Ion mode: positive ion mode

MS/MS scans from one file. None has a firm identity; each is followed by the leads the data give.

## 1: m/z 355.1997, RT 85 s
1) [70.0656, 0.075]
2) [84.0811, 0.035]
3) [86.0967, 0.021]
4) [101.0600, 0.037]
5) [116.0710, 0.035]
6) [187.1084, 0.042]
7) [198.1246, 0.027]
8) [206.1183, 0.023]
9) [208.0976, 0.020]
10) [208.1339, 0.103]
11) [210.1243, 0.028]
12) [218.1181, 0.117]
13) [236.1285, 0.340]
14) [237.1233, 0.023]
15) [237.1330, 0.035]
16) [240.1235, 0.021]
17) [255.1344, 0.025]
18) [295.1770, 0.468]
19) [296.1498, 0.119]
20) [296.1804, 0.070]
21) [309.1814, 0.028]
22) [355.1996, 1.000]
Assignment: Fragments with one fitting formula: 116.0710 C5H10NO2+, 101.0600 C5H9O2+, 84.0811 C5H10N+, 70.0656 C4H8N+.

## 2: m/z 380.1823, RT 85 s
1) [70.0656, 0.040] C4H8N+
2) [72.0812, 0.566] C4H10N+
3) [84.0810, 0.083] C5H10N+
4) [86.0966, 0.056] C5H12N+
5) [120.0812, 1.000] C8H10N+
6) [121.0845, 0.084]
7) [144.0812, 0.070] C10H10N+
8) [219.1496, 0.473] C13H19N2O+
9) [220.1530, 0.060]
10) [247.1445, 0.123] C14H19N2O2+
11) [281.1136, 0.115] C13H17N2O5+ loss of C5H9NO
Assignment: [M+H]+ of C18H25N3O6; a weak lead is Val-Phe-Asp, CC(C)C(N)C(=O)NC(Cc1ccccc1)C(=O)NC(CC(=O)O)C(=O)O or something close to it.
Ranked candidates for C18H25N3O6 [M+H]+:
- Val-Phe-Asp, CC(C)C(N)C(=O)NC(Cc1ccccc1)C(=O)NC(CC(=O)O)C(=O)O (63%)
- not listed (37%)

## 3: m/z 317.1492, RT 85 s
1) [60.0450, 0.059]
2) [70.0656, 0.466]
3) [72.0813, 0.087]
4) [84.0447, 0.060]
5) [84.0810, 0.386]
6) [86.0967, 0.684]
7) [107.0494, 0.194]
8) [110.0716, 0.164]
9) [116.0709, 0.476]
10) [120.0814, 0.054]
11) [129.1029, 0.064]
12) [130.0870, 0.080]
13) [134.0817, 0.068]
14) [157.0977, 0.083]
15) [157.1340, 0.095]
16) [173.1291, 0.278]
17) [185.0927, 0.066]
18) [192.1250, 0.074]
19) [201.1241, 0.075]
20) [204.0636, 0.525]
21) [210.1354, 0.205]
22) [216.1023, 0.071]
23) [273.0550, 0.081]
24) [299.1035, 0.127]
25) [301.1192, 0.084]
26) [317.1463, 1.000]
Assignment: Fragments with one fitting formula: 173.1291 C8H17N2O2+, 157.1340 C8H17N2O+, 157.0977 C7H13N2O2+, 134.0817 C5H12NO3+, 130.0870 C6H12NO2+, 129.1029 C6H13N2O+, 120.0814 C8H10N+, 116.0709 C5H10NO2+, 110.0716 C5H8N3+, 107.0494 C7H7O+, 86.0967 C5H12N+, 84.0810 C5H10N+, 84.0447 C4H6NO+, 72.0813 C4H10N+, 70.0656 C4H8N+, 60.0450 C2H6NO+.

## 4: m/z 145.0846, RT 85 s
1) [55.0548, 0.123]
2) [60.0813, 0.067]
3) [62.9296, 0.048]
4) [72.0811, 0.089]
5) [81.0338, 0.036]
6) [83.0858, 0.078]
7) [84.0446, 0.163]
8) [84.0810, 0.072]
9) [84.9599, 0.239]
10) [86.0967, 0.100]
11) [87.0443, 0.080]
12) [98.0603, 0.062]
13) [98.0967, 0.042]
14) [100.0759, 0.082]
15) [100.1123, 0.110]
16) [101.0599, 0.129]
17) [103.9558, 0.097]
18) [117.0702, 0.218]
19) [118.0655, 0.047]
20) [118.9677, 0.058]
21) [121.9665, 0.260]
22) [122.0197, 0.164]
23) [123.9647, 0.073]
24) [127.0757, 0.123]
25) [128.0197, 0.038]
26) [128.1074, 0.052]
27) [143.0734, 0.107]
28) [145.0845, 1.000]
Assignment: Fragments with one fitting formula: 127.0757 C7H11O2+, 101.0599 C5H9O2+, 100.0759 C5H10NO+, 98.0603 C5H8NO+, 87.0443 C4H7O2+, 84.0810 C5H10N+, 84.0446 C4H6NO+, 83.0858 C6H11+, 72.0811 C4H10N+, 55.0548 C4H7+.

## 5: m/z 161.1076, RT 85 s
1) [144.0812, 1.000] C10H10N+ loss of NH3
2) [145.0845, 0.122]
Assignment: Tentatively Tryptamine, NCCc1c[nH]c2ccccc12 (C10H12N2, [M+H]+).
Ranked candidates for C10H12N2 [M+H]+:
- Tryptamine, NCCc1c[nH]c2ccccc12 (69%)
- not listed (31%)

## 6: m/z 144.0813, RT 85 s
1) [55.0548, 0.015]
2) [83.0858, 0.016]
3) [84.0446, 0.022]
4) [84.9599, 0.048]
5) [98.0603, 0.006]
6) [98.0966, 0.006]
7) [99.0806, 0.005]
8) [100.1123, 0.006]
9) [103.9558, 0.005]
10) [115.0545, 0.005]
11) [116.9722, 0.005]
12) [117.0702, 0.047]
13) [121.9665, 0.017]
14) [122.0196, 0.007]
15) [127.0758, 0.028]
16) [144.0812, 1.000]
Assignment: Ion formula probably C10H10N+. Another ion of the same compound would help confirm this.

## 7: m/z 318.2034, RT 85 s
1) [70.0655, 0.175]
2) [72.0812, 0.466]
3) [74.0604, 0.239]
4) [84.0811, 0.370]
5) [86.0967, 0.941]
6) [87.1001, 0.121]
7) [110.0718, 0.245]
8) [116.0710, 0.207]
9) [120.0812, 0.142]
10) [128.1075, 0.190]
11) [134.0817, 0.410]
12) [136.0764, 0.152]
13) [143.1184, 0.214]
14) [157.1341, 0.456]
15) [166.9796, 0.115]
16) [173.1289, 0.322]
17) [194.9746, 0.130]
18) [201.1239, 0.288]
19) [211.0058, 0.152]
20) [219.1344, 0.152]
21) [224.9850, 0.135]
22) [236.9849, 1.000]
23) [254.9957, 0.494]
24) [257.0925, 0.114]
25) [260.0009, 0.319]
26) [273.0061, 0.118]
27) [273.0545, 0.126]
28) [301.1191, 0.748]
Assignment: Fragments with one fitting formula: 173.1289 C8H17N2O2+, 157.1341 C8H17N2O+, 143.1184 C7H15N2O+, 136.0764 C8H10NO+, 134.0817 C5H12NO3+, 128.1075 C7H14NO+, 120.0812 C8H10N+, 116.0710 C5H10NO2+, 110.0718 C5H8N3+, 86.0967 C5H12N+, 84.0811 C5H10N+, 74.0604 C3H8NO+, 72.0812 C4H10N+, 70.0655 C4H8N+.

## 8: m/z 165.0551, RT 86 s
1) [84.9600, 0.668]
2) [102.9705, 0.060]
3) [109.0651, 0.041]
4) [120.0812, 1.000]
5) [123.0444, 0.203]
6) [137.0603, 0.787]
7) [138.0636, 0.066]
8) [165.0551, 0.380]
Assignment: Neutral losses: CO to 137.0603, C2H2O to 123.0444. Fragments with one fitting formula: 137.0603 C8H9O2+, 123.0444 C7H7O2+.
